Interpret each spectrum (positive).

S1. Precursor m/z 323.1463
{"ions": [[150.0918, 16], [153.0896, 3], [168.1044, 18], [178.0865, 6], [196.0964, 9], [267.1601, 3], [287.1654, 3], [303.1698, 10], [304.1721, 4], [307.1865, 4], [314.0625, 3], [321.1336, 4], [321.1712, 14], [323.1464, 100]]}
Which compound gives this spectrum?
Unknown. Retention time: 3.3 min.

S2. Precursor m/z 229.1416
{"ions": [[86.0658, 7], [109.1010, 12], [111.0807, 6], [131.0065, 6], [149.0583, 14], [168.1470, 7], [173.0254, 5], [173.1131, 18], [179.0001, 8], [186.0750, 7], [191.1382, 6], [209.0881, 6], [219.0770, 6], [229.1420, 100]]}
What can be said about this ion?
Small ions: 109.1010 C8H13+. Retention time: 3.0 min.

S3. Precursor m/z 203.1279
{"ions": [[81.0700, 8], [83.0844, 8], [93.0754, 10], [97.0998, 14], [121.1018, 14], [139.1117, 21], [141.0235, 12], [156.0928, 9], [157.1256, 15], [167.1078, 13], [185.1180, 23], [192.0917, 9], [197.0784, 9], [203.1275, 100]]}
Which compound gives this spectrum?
Losses from the precursor: CH2O2 + H2O to 139.1117. Small ions: 139.1117 C9H15O+, 83.0844 C6H11+, 81.0700 C6H9+. Retention time: 3.4 min.

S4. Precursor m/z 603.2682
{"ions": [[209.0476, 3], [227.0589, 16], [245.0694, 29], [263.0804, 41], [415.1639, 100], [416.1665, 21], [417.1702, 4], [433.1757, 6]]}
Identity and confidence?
Tentative formulas, best first: C32H40N2NaO8+ (score 0.16, explains 100%). Retention time: 3.0 min.

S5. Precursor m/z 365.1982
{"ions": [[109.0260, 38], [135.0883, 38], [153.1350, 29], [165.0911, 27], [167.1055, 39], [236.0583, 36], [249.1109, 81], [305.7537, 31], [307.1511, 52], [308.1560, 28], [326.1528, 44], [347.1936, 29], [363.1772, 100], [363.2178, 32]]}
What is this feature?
Small ions: 165.0911 C10H13O2+. Retention time: 3.5 min.

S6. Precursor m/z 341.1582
{"ions": [[99.0458, 15], [105.0316, 45], [141.0921, 10], [163.0757, 100, "C10H11O2+"], [164.0710, 14], [169.0482, 52, "C8H9O4+"], [170.0567, 36, "C8H10O4+•"], [171.0637, 12, "C8H11O4+"], [249.1488, 9, "C15H21O3+ (loss of C2H4O4)"], [263.1257, 12, "C15H19O4+ (loss of C2H6O3)"], [267.1553, 10], [339.1165, 11], [339.1774, 45], [341.1571, 82, "C17H25O7+ precursor"]]}
Best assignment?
Likely formula C17H24O7 ([M+H]+, ion C17H25O7+). This scan alone may not settle the call. (p = 0.76). Retention time: 3.1 min.

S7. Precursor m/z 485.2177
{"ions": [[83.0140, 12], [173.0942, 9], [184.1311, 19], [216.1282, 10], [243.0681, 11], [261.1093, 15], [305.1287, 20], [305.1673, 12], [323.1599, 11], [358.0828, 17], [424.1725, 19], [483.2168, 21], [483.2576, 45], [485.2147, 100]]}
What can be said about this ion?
Ion formula probably C25H34NaO8+. This scan alone may not settle the call. Retention time: 3.6 min.

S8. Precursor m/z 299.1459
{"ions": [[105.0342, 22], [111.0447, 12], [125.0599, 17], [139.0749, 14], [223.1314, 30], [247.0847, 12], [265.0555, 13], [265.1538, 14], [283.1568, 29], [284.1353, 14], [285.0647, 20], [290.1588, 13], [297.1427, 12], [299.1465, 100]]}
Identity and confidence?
Unassigned. Retention time: 3.2 min.

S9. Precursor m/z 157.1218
{"ions": [[81.0700, 13, "C6H9+ (loss of C3H8O2)"], [93.0681, 7], [95.0855, 16, "C7H11+ (loss of C2H6O2)"], [97.0609, 9], [97.1009, 41, "C7H13+ (loss of C2H4O2)"], [111.1170, 13, "C8H15+ (loss of CH2O2)"], [111.1341, 7], [115.0777, 9], [121.1007, 27, "C9H13+ (loss of 2 H2O)"], [122.1066, 8], [129.0453, 8], [139.1122, 100, "C9H15O+ (loss of H2O)"], [146.0611, 8], [157.1223, 32, "C9H17O2+ precursor"]]}
Identity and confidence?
Likely formula C9H16O2 ([M+H]+, ion C9H17O2+). Likely class: Lactones. This scan alone may not settle the call. (p = 0.92). Retention time: 3.0 min.
Ranked candidates for C9H16O2 [M+H]+: Delta-nonalactone, CCCCC1CCCC(=O)O1 (22%) | -Nonanolactone, CCCCCC1CCC(=O)O1 (7%) | 3-Methyl-4-octanolide, CCCCC1OC(=O)CC1C (5%) | not listed (66%)

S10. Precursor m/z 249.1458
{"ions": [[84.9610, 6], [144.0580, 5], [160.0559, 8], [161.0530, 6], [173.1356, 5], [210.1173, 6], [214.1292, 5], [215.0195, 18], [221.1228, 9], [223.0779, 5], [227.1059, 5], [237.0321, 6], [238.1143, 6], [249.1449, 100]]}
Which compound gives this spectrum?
No annotation. Retention time: 3.3 min.

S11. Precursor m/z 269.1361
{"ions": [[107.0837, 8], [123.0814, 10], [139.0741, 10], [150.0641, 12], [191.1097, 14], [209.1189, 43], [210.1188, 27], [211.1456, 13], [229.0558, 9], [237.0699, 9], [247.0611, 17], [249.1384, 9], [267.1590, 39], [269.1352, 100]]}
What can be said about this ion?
Losses from the precursor: C6H10O5 to 107.0837. Retention time: 3.0 min.

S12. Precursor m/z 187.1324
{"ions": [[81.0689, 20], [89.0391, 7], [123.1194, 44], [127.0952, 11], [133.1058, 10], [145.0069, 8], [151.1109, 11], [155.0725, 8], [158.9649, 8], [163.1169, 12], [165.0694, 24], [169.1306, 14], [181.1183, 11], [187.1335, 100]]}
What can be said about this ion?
Ion formula probably C10H19O3+. Retention time: 3.4 min.

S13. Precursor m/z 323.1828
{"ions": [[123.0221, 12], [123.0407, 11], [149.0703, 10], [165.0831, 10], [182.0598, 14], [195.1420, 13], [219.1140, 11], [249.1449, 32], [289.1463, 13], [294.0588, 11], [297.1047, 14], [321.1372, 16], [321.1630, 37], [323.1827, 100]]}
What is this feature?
Not annotated. Retention time: 3.5 min.

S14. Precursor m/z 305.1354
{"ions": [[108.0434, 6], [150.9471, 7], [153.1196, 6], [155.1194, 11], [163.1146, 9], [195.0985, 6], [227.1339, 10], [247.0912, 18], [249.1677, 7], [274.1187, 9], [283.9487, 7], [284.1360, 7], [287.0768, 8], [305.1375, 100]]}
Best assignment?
Not annotated. Retention time: 3.2 min.

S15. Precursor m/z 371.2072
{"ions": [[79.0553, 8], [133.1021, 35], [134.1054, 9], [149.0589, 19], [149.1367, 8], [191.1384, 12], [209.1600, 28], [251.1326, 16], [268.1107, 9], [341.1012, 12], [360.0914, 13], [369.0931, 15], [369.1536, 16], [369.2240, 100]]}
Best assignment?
Composition C19H31O7+; not identified further. This scan alone may not settle the call. Much of the strong signal is not assigned to this ion. Retention time: 2.8 min.

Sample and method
Organism or sample type: Homo sapiens
Mass spectrometer: maXis
Material: feces
Study: Danone fermentation study
